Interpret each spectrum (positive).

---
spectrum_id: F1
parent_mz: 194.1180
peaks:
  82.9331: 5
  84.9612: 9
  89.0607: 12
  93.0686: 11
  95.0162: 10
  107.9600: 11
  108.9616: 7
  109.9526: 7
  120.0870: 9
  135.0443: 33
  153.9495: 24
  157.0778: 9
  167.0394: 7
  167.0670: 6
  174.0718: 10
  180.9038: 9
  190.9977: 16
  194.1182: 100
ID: Best ion formula, uncertain: C11H16NO2+. Retention 458 s.

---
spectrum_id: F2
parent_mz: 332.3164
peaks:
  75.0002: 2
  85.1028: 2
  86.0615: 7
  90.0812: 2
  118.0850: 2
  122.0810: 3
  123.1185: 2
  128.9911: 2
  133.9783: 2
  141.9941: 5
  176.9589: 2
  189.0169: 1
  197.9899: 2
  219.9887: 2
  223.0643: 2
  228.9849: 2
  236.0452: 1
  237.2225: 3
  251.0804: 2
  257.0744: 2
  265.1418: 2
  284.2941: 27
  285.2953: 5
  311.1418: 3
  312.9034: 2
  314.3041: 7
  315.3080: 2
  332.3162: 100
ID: Best ion formula, uncertain: C19H42NO3+. This scan alone may not settle the call. Retention 485 s.

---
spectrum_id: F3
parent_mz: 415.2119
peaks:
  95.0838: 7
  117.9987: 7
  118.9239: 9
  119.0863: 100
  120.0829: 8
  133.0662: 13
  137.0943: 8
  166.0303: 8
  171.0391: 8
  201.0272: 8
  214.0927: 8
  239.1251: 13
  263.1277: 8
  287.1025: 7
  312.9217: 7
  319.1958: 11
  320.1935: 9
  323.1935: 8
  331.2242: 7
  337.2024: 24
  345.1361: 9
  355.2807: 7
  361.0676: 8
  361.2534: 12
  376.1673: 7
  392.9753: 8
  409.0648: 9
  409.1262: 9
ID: Best ion formula, uncertain: C24H31O6+. Confidence 0.86. Retention 480 s.
Peaks:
345.1361: C19H21O6+ (C5H10 lost)
133.0662: C9H9O+
119.0863: C9H11+
Structure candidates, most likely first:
Schizandrin, COc1cc2c(c(OC)c1OC)-c1c(cc(OC)c(OC)c1OC)CC(C)(O)C(C)C2 as [M+H-H2O]+: 0.30
Dimethyldibenzylidene sorbitol, Cc1ccc(C2OC3COC(c4ccc(C)c(C)c4)OC3C(C(O)CO)O2)cc1C as [M+H]+: 0.19
CCc1ccc(C2OC3COC(c4ccc(CC)cc4)OC3C(C(O)CO)O2)cc1 as [M+H]+: 0.18
Cc1ccc(C2OC3COC(c4ccc(C)cc4C)OC3C(C(O)CO)O2)c(C)c1 as [M+H]+: 0.04
Cc1cc(C)cc(C2OC3COC(c4cc(C)cc(C)c4)OC3C(C(O)CO)O2)c1 as [M+H]+: 0.03
other: 0.26

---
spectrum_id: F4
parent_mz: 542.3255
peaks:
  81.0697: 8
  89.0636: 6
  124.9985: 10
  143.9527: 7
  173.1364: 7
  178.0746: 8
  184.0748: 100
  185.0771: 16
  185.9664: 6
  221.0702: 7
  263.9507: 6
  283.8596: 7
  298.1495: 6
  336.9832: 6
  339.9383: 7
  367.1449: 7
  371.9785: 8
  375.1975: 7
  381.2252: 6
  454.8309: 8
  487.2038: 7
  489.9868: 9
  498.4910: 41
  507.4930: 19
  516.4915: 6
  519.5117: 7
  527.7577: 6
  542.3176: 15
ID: A weak lead: LPC 20:5, C28H48NO7P, [M+H]+. Confidence 0.58. Retention 461 s.
Peaks:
184.0748: C5H15NO4P+
81.0697: C6H9+

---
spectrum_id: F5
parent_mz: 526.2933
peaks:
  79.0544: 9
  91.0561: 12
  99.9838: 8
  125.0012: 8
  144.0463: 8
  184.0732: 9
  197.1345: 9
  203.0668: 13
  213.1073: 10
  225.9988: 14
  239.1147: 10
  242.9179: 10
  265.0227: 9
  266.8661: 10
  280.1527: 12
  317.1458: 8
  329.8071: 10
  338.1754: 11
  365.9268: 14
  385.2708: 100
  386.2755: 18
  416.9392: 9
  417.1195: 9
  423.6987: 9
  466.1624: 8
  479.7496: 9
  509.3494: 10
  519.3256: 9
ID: Best ion formula, uncertain: C27H45NO7P+. Retention 481 s.

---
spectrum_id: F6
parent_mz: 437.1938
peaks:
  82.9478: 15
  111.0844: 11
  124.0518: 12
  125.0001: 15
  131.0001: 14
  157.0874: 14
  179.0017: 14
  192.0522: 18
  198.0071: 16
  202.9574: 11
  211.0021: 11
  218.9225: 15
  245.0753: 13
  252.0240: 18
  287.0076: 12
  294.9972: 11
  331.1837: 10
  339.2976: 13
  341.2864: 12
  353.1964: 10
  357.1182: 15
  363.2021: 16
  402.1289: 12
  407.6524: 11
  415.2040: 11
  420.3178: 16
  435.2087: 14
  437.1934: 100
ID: Ion formula C24H30NaO6+; adduct and structure open. Another ion of the same compound would help confirm this. Much of the strong signal is not assigned to this ion. Retention 477 s.

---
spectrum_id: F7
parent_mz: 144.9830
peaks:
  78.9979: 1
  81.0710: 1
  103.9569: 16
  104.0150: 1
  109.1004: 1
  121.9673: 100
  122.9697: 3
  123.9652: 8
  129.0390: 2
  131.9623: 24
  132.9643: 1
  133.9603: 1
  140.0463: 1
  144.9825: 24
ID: Likely inorganic or metal-containing ion. This scan alone may not settle the call. Confidence 0.62. Retention 455 s.

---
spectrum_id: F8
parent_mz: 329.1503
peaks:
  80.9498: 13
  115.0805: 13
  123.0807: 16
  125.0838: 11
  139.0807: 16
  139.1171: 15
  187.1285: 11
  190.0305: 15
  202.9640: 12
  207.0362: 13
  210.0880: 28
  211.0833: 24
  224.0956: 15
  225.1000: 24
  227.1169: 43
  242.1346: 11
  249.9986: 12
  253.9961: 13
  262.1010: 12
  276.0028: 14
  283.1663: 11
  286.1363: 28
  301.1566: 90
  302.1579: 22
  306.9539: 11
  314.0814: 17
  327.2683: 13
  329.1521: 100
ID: Best ion formula, uncertain: C18H21N2O4+. This scan alone may not settle the call. Retention 459 s.

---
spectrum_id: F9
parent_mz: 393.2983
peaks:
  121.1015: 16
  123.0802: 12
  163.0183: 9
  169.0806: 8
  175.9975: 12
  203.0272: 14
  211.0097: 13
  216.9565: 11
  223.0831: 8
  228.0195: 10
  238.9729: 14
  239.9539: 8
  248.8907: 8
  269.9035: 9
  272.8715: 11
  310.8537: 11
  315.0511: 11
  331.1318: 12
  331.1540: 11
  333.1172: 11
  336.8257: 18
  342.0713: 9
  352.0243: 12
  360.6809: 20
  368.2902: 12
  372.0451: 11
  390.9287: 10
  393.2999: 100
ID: Ion formula C22H42NaO4+; adduct and structure open. Another ion of the same compound would help confirm this. Much of the strong signal is not assigned to this ion. Retention 471 s.

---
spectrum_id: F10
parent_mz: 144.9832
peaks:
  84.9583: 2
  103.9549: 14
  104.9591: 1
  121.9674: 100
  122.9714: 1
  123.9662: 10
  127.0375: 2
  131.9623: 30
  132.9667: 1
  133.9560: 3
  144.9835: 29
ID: Best ion formula, uncertain: C5H2N2NaS+. The call may need more than this one scan. Much of the strong signal is not assigned to this ion. Retention 456 s.

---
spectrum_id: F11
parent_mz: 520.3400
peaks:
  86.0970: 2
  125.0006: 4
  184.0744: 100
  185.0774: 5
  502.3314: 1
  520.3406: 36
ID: Likely the lipid LPC 18:2 (C26H50NO7P, [M+H]+). Confidence 0.84. Retention 481 s.
Peaks:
520.3406: C26H51NO7P+ (precursor)
184.0744: C5H15NO4P+
125.0006: C2H6O4P+

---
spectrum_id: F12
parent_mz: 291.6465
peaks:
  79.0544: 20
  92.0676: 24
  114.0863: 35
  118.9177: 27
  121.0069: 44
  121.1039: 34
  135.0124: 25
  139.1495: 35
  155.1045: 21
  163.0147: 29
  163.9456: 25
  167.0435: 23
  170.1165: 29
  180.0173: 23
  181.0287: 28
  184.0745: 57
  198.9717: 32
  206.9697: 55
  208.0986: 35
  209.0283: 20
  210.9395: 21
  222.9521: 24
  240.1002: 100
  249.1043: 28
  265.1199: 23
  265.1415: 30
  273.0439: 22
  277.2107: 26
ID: By mass alone: 79.0544 C6H7+. No confident formula. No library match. Retention 482 s.

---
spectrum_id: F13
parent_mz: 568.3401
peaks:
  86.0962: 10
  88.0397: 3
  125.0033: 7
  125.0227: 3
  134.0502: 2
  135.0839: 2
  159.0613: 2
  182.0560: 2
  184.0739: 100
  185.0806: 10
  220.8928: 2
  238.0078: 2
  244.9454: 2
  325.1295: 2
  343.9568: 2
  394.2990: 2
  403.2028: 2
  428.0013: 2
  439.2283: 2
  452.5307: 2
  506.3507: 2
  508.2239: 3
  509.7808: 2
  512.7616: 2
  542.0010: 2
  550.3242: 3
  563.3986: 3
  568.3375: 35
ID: Likely the lipid LPC 22:6 (C30H50NO7P, [M+H]+). Confidence 0.77. Retention 484 s.
Peaks:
568.3375: C30H51NO7P+ (precursor)
184.0739: C5H15NO4P+
86.0962: C5H12N+

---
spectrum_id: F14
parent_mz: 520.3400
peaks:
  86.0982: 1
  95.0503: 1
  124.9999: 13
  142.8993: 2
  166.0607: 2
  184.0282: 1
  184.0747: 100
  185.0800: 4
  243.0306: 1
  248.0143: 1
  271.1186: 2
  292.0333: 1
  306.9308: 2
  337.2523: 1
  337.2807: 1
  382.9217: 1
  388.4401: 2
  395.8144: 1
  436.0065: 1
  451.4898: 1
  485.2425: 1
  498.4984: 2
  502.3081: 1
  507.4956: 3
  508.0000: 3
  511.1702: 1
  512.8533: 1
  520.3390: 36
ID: Ion C26H51NO7P+, likely [M+H]+ of C26H50NO7P; structure open. Class: Glycerophospholipids. This scan alone may not settle the call. Confidence 0.78. Retention 479 s.
Peaks:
520.3390: C26H51NO7P+ (precursor)
184.0747: C5H15NO4P+
124.9999: C2H6O4P+

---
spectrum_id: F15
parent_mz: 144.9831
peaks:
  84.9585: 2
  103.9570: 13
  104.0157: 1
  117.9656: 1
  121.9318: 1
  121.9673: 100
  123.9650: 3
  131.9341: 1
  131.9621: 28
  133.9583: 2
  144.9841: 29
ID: Likely inorganic or metal-containing ion. This scan alone may not settle the call. Confidence 0.51. Retention 457 s.

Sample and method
Organism or sample type: Mus musculus
Acquired on: maXis 4G
Preparation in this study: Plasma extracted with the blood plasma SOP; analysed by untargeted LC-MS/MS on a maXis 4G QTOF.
This injection: group: specific-pathogen-free mouse
Dataset: Nobel twin study blood plasma
Keywords: blood, serum, twins, NAFLD, Cirrhosis
Repository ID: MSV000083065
